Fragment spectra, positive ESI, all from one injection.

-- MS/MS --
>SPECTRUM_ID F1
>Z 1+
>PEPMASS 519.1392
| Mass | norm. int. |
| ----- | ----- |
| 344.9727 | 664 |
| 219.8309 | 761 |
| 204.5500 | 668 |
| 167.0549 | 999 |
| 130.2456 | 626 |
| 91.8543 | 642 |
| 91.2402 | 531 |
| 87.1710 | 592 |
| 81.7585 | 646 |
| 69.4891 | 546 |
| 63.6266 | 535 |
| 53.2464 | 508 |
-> Reads as siloxane background ion. A better scan would help confirm this. (p = 0.93). Retention time: 4.4 min.

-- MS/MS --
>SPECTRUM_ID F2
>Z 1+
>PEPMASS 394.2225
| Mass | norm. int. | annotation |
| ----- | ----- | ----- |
| 209.1172 | 999 | C12H17O3+ from *C(C)(C)c1ccc(OCC(O)CO)cc1 |
| 135.0804 | 366 | C9H11O+ |
-> Likely Bisphenol A bis(2,3-dihydroxypropyl) ether, CC(C)(c1ccc(OCC(O)CO)cc1)c1ccc(OCC(O)CO)cc1 (C21H28O6, [M+NH4]+). Likely class: Benzene and substituted derivatives. (p = 0.89). Retention time: 4.4 min.
Possible structures for C21H28O6 [M+NH4]+ (probability): 0.89 Bisphenol A bis(2,3-dihydroxypropyl) ether, CC(C)(c1ccc(OCC(O)CO)cc1)c1ccc(OCC(O)CO)cc1 | 0.11 other

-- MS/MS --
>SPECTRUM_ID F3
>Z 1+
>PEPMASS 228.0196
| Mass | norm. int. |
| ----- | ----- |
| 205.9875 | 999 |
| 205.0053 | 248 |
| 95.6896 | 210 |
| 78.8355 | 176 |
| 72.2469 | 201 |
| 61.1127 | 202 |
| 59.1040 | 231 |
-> Reads as inorganic or metal-containing ion. A better scan would help confirm this. (p = 0.78) The spectrum may be mixed. Retention time: 4.4 min.

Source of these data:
Source: Homo sapiens
MS platform: Thermo Scientific Q Exactive Orbitrap
Clinical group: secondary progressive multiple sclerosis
Time: 12 months after transplantation
Treatment: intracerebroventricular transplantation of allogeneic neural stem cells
Method: lipidomics positive mode
Material: cerebrospinal fluid
This injection: time group: FU12
Study: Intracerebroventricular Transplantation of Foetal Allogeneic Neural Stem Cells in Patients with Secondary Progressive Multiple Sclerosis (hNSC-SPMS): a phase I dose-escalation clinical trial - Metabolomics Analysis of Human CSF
